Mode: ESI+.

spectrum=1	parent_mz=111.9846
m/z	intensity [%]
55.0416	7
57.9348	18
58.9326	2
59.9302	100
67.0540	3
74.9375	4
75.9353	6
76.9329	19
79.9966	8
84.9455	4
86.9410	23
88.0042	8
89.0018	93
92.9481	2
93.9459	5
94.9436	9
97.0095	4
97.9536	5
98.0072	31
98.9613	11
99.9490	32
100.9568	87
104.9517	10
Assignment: Reads as inorganic or metal-containing ion. Eluted at 621 s.

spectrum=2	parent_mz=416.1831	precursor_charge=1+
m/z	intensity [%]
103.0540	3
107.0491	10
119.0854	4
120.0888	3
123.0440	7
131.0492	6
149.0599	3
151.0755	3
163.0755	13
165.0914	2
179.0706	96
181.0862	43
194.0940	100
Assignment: By mass alone: 123.0440 C7H7O2+, 107.0491 C7H7O+. Tentative formulas, best first: C19H31NO7P+ (score 0.12, explains 97%). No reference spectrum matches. Eluted at 615 s.

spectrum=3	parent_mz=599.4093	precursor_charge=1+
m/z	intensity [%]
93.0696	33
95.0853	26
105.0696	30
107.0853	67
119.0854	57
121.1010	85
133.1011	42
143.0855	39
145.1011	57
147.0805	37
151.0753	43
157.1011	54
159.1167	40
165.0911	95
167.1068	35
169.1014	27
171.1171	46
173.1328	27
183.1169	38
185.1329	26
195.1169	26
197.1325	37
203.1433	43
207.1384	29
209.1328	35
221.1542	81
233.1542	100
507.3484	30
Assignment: Tentative composition C40H55O4+. Eluted at 628 s.
Peaks:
- 93.0696: C7H9+
- 95.0853: C7H11+
- 105.0696: C8H9+
- 107.0853: C8H11+
- 119.0854: C9H11+
- 121.1010: C9H13+
- 133.1011: C10H13+
- 143.0855: C11H11+
- 145.1011: C11H13+
- 147.0805: C10H11O+
- 151.0753: C9H11O2+
- 157.1011: C12H13+
- 159.1167: C12H15+
- 165.0911: C10H13O2+
- 167.1068: C10H15O2+
- 169.1014: C13H13+
- 171.1171: C13H15+
- 173.1328: C13H17+
- 183.1169: C14H15+
- 185.1329: C14H17+
- 195.1169: C15H15+
- 197.1325: C15H17+
- 203.1433: C14H19O+
- 207.1384: C13H19O2+
- 209.1328: C16H17+
- 221.1542: C14H21O2+
- 233.1542: C15H21O2+

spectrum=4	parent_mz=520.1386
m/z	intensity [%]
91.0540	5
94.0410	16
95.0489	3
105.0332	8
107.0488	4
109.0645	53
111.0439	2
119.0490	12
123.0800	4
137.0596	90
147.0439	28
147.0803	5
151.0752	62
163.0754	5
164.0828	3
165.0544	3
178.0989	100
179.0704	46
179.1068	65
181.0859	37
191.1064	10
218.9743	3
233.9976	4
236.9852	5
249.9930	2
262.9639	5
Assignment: By mass alone: 151.0752 C9H11O2+, 137.0596 C8H9O2+, 109.0645 C7H9O+, 91.0540 C7H7+. Tentative formulas, best first: C23H26N3O9S+ (score 0.29, explains 100%); C31H22NO7+ (score 0.16, explains 93%). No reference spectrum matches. Eluted at 609 s.

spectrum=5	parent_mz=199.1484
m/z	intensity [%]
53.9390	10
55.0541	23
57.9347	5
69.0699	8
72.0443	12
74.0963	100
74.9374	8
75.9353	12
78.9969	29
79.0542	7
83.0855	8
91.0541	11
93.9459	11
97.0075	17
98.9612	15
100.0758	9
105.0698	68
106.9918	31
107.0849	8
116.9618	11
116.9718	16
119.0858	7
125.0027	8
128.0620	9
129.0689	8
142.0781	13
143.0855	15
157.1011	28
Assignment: The ion is C15H19+. A better scan would help confirm this. Much of the strong signal is not assigned to this ion. Eluted at 616 s.

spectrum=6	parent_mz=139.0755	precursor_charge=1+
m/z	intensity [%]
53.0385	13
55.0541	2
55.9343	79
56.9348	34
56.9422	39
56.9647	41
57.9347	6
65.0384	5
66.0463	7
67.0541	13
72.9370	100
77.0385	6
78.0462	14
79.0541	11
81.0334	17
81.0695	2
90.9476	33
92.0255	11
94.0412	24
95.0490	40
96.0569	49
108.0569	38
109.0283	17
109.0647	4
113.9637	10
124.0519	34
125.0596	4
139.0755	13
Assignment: The ion is C8H11O2+. Possibly formed in the source. Much of the strong signal is not assigned to this ion. Eluted at 611 s.

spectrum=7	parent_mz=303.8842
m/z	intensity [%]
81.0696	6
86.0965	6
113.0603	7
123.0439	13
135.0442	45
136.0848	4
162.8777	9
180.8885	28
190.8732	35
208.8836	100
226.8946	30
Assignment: Reads as inorganic or metal-containing ion. Eluted at 621 s.

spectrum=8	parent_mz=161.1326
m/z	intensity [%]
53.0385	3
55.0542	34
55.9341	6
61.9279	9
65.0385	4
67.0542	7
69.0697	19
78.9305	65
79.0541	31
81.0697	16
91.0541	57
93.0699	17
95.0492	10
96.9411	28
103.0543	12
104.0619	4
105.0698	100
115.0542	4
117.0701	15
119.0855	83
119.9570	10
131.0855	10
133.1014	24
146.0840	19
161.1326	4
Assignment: Tentative composition C12H17+. Eluted at 623 s.
Structure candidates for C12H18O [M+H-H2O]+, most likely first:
- 1-ethenyl-2-methyl-5-prop-1-en-2-ylcyclohex-2-en-1-ol, C=CC1(O)CC(C(=C)C)CC=C1C: 9%
- CC1(C)C2CC=C(C3(O)CC3)C1C2: 9%
- 3-(6,6-dimethyl-2-bicyclo[3.1.1]hept-2-enyl)prop-2-en-1-ol, CC1(C)C2CC=C(C=CCO)C1C2: 3%
- something else: 79%
Peaks:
- 55.0542: C4H7+
- 67.0542: C5H7+ (loss of C7H10)
- 69.0697: C5H9+ (loss of C7H8)
- 79.0541: C6H7+ (loss of C6H10)
- 81.0697: C6H9+ (loss of C6H8)
- 91.0541: C7H7+ (loss of C5H10)
- 93.0699: C7H9+ (loss of C5H8)
- 103.0543: C8H7+ (loss of C4H10)
- 105.0698: C8H9+ (loss of C4H8)
- 117.0701: C9H9+ (loss of C3H8)
- 119.0855: C9H11+ (loss of C3H6)
- 131.0855: C10H11+ (loss of C2H6)
- 133.1014: C10H13+ (loss of C2H4)
- 161.1326: C12H17+ (precursor)

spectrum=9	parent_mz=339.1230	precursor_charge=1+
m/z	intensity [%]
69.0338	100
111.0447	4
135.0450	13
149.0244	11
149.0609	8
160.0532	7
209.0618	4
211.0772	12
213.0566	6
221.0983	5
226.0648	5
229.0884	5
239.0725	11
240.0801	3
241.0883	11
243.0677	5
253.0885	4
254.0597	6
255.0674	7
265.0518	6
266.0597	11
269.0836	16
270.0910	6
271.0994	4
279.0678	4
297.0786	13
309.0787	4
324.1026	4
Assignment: Tentative composition C20H19O5+. A better scan would help confirm this. Eluted at 618 s.
Peaks:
- 69.0338: C4H5O+
- 111.0447: C6H7O2+

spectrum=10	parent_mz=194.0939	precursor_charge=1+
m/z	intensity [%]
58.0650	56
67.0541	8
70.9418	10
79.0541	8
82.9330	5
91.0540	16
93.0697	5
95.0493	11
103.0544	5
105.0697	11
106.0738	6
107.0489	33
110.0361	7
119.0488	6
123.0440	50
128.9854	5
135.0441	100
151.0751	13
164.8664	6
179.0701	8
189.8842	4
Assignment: By mass alone: 123.0440 C7H7O2+, 107.0489 C7H7O+, 105.0697 C8H9+, 95.0493 C6H7O+, 93.0697 C7H9+, 91.0540 C7H7+, 79.0541 C6H7+, 67.0541 C5H7+, 58.0650 C3H8N+. Formula: undetermined. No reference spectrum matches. Eluted at 616 s.

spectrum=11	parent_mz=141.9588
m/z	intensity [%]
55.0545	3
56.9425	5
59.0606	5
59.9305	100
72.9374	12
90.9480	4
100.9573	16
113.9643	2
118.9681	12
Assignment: Reads as inorganic or metal-containing ion. Eluted at 612 s.

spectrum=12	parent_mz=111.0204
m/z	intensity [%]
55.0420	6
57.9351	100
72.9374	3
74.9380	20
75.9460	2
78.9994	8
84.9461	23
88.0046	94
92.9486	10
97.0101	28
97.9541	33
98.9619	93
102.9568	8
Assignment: Reads as inorganic or metal-containing ion. Eluted at 621 s.

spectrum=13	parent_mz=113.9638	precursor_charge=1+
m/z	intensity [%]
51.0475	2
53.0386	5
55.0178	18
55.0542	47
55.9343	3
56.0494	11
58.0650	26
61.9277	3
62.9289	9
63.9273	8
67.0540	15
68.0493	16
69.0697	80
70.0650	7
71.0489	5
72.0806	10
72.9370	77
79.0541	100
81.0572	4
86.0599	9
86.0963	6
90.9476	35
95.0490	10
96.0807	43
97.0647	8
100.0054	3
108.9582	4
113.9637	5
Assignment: Formula: undetermined. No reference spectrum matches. Eluted at 624 s.

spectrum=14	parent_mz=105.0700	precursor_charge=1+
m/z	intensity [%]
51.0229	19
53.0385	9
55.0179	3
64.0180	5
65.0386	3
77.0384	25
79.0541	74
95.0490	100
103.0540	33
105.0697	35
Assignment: The ion is C8H9+. Eluted at 615 s.

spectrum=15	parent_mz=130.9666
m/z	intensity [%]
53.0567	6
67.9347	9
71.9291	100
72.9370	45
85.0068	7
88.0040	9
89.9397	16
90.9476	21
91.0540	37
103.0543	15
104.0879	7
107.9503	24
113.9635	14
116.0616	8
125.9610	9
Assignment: Reads as inorganic or metal-containing ion. Eluted at 616 s.

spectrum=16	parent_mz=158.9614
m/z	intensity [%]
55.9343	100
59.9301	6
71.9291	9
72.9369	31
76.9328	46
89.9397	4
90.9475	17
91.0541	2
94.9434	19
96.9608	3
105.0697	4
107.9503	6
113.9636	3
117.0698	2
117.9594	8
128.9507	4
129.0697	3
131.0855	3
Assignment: Reads as inorganic or metal-containing ion. Eluted at 626 s.

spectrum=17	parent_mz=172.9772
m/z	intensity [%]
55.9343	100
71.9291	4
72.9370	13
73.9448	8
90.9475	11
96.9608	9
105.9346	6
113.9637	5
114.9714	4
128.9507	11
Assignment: Reads as inorganic or metal-containing ion. Eluted at 627 s.

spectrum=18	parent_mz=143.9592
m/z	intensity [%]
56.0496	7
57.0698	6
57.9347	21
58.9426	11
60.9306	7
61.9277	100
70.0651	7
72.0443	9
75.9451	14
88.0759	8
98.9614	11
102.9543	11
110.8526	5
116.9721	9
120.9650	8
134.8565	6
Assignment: Reads as inorganic or metal-containing ion. Eluted at 622 s.

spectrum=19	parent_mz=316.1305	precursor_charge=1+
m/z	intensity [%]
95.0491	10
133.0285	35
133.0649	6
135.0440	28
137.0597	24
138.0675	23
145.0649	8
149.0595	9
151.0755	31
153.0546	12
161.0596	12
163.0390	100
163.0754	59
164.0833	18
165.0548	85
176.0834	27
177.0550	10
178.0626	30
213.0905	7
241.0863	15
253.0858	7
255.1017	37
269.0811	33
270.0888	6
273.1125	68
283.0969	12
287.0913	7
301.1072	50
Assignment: Reads as calcium adduct ion (CaC12H24N2O5+). Eluted at 610 s.

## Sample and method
Species: Piper
MS platform: Orbitrap ID-X
Preparation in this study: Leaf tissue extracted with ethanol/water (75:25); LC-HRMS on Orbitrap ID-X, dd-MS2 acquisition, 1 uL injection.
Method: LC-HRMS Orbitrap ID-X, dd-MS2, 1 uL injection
Extract: ethanol/water 75:25
Material: leaf
Dataset: Piper Plants LC-HRMS Screening
MassIVE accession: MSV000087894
